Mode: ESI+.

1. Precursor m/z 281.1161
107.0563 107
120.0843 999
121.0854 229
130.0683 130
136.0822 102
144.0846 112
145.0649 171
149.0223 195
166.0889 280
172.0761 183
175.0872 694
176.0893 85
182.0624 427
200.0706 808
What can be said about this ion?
Ion formula C13H17N2O5+; adduct and structure open. Likely class: Carboxylic acids and derivatives. tR 59 s.
Peak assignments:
  145.0649: C10H9O+
  149.0223: C8H5O3+
  172.0761: C11H10NO+
  175.0872: C10H11N2O+
  182.0624: C12H8NO+ (CH9NO4 lost)
  200.0706: C12H10NO2+ (CH7NO3 lost)

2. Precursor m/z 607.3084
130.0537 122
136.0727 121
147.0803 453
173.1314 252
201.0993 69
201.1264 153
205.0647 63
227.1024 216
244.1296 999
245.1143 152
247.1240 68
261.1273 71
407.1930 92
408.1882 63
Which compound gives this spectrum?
Tentative composition C28H43N6O9+. tR 138 s.
Peak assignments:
  136.0727: C3H10N3O3+
  147.0803: C10H11O+
  173.1314: C13H17+
  201.0993: C7H13N4O3+
  201.1264: C14H17O+
  205.0647: C15H9O+
  244.1296: C10H18N3O4+
  247.1240: C17H15N2+
  261.1273: C19H17O+
  408.1882: C18H26N5O6+

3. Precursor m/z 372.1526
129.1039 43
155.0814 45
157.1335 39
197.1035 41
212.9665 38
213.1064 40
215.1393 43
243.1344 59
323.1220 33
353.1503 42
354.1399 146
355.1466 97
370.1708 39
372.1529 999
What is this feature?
Tentative composition C19H22N3O5+. A better scan would help confirm this. tR 156 s.

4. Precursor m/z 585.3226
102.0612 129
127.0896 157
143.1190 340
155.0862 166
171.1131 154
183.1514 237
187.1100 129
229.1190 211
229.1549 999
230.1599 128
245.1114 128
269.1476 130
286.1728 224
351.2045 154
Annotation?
Likely formula C26H44N6O9 ([M+H]+, ion C26H45N6O9+). A better scan would help confirm this. tR 182 s.
Peak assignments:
  143.1190: C7H15N2O+
  155.0862: C12H11+
  171.1131: C8H15N2O2+
  183.1514: C10H19N2O+
  229.1549: C11H21N2O3+
  286.1728: C8H24N5O6+

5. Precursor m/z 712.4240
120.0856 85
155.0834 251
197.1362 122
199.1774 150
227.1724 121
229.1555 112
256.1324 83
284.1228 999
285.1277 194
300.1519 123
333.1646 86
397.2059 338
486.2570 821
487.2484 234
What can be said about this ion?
Likely formula C33H57N7O10 ([M+H]+, ion C33H58N7O10+). A better scan would help confirm this. tR 206 s.
Peak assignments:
  155.0834: C7H11N2O2+
  229.1555: C11H21N2O3+
  487.2484: C20H35N6O8+

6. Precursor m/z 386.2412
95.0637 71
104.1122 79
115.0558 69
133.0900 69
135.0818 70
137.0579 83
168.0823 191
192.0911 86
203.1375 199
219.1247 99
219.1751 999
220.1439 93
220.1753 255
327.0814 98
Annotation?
Tentative composition C22H32N3O3+. A better scan would help confirm this. tR 238 s.
Peak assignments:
  115.0558: C9H7+
  135.0818: C9H11O+
  168.0823: C12H10N+
  203.1375: C9H19N2O3+
  219.1751: C15H23O+
  220.1439: C12H18N3O+
Possible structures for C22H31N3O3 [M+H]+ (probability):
  CC(C)(C)c1cc(CN2Cc3[nH]cnc3CC2C(=O)O)cc(C(C)(C)C)c1O (in silico): 0.11
  not listed: 0.89

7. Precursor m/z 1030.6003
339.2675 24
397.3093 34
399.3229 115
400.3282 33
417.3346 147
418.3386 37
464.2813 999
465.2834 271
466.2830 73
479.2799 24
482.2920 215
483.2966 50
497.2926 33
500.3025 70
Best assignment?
Tentative composition C56H90KNNaO12+. Another ion of the same compound would help confirm this. tR 280 s.

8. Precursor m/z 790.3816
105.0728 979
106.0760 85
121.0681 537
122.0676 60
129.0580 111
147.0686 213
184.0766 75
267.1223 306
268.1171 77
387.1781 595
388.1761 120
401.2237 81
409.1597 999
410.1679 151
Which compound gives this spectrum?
Tentative composition C44H56NO12+. Another ion of the same compound would help confirm this. tR 299 s.
Peak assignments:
  184.0766: C12H10NO+
  267.1223: C14H19O5+
  268.1171: C13H18NO5+
  388.1761: C21H26NO6+
  401.2237: C31H29+
  409.1597: C31H21O+
  410.1679: C16H28NO11+

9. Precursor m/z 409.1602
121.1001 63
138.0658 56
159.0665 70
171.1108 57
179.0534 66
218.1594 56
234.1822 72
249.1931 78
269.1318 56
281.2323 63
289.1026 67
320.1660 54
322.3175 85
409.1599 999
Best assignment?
Tentative composition C22H26NaO6+. Another ion of the same compound would help confirm this. tR 301 s.

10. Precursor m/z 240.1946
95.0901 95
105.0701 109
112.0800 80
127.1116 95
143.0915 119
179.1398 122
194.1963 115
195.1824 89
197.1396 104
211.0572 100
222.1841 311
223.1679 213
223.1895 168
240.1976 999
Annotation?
Tentative composition C14H26NO2+. tR 302 s.

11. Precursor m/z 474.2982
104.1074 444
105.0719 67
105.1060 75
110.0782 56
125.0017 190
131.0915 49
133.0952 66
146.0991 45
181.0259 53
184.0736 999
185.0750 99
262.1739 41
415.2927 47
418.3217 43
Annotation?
Tentatively the lipid LPC 16:2 (C24H46NO7P, [M+H-H2O]+). tR 305 s.
Peak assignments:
  104.1074: C5H14NO+
  105.0719: C8H9+
  125.0017: C2H6O4P+
  181.0259: C5H10O5P+
  184.0736: C5H15NO4P+

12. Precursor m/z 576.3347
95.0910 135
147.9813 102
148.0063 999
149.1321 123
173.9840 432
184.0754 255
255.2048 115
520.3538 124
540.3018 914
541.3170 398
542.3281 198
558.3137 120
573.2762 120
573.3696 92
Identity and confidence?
Tentative composition C30H51NNaO6S+. A better scan would help confirm this. tR 329 s.
Peak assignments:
  147.9813: C5H3NNaOS+
  148.0063: C4H6NO3S+

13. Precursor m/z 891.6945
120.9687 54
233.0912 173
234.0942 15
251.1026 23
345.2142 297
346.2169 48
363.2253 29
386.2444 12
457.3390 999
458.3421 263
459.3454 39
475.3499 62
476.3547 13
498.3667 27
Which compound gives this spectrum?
Ion formula C48H102NaO8P2+; adduct and structure open. A better scan would help confirm this. tR 521 s.
Peak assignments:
  120.9687: C2H2O4P+
  233.0912: C8H19NaO4P+

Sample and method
Source given for the study: animalia
Acquired on: maXis
Preparation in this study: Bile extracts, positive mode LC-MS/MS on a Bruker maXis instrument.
Material: bile
Method: positive mode LC-MS/MS, maXis
Project: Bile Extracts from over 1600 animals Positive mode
Keywords: Bile Acids, Animals, Bile Salts
